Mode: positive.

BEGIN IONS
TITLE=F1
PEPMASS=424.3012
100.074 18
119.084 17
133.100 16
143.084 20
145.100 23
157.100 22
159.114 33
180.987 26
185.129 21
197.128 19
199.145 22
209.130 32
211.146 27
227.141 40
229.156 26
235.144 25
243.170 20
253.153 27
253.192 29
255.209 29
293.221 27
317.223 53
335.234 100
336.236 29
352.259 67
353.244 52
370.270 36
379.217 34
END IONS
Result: Precursor loses 3 H2O to 370.270. Likely formula C24H41NO5 ([M+H]+, ion C24H42NO5+). Class: Steroids and steroid derivatives. Elutes at 259 s.
Possible structures for C24H41NO5 [M+H]+ (probability): CC(CCC(N)=O)C1CCC2C3C(O)C(O)C4CC(O)CCC4(C)C3CC(O)C12C (in silico): 0.10; CC(CCC(N)=O)C1CCC2C3C(O)CC4CC(O)CC(O)C4(C)C3CC(O)C12C (in silico): 0.03; something else: 0.87

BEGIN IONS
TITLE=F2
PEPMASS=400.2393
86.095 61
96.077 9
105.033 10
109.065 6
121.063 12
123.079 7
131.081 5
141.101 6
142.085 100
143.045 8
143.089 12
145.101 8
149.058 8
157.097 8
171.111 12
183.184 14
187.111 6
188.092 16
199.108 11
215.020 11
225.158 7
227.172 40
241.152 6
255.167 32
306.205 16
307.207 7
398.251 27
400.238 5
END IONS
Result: By mass alone: 145.101 C11H13+, 86.095 C5H12N+. Often a marker: 86.095 (leucine or isoleucine immonium); isomers are possible. Elutes at 248 s.

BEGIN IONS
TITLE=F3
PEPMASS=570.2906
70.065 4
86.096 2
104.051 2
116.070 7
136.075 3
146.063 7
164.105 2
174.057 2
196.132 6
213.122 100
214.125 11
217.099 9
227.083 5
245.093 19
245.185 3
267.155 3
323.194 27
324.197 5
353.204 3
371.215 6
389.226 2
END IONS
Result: Likely formula C26H43N5O7S ([M+H]+, ion C26H44N5O7S+). Elutes at 200 s.

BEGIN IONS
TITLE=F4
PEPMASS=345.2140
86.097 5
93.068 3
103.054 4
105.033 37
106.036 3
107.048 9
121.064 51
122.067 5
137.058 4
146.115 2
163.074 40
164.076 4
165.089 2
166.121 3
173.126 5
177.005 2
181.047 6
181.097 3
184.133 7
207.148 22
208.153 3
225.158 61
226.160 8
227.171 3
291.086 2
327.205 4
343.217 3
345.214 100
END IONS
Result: Likely formula C20H28N2O3 ([M+H]+, ion C20H29N2O3+). This scan alone may not settle the call. Elutes at 215 s.

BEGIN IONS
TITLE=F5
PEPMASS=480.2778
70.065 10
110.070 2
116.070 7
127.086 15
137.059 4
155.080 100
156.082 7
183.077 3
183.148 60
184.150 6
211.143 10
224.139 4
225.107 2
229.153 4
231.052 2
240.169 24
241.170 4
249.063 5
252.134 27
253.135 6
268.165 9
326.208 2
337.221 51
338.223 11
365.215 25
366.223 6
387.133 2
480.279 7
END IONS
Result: Tentatively CCC(C)C(NC(=O)C1CCCN1C(=O)CNC(=O)C1CCCN1)C(=O)N1CCCC1C(=O)O or a related isomer (C23H37N5O6, [M+H]+). Class: Polypeptides. Elutes at 181 s.
Possible structures for C23H37N5O6 [M+H]+ (probability): CCC(C)C(NC(=O)C1CCCN1C(=O)CNC(=O)C1CCCN1)C(=O)N1CCCC1C(=O)O: 0.56; CC(C)CC(NC(=O)C1CCCN1C(=O)CNC(=O)C1CCCN1)C(=O)N1CCCC1C(=O)O (in silico): 0.03; something else: 0.41

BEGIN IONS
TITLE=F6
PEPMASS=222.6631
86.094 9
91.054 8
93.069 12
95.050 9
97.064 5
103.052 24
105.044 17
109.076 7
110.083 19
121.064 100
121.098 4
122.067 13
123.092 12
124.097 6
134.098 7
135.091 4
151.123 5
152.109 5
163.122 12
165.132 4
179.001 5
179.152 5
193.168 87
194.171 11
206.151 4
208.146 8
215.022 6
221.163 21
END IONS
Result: No annotation. Elutes at 196 s.

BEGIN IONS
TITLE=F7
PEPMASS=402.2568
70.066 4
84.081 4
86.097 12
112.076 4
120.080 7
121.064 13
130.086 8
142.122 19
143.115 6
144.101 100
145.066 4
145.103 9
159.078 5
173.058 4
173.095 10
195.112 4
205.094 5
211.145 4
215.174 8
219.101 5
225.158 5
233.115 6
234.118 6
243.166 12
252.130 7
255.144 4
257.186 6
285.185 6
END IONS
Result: Likely formula C19H35N3O6 ([M+H]+, ion C19H36N3O6+). This scan alone may not settle the call. Elutes at 196 s.

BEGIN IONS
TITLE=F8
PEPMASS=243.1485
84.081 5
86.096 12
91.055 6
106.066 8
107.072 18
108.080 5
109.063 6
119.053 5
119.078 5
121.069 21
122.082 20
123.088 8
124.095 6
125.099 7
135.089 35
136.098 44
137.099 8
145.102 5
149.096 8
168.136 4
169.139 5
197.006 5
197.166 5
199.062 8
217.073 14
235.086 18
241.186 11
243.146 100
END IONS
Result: By mass alone: 86.096 C5H12N+, 84.081 C5H10N+. Often a marker: 86.096 (leucine or isoleucine immonium); isomers are possible. Elutes at 183 s.

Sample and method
Source: Homo sapiens
MS platform: maXis
Preparation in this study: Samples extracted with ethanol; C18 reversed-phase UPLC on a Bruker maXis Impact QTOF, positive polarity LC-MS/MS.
Clinical group: healthy late preterm infant
Material: feces
Method: C18 RP-UPLC maXis Impact positive mode
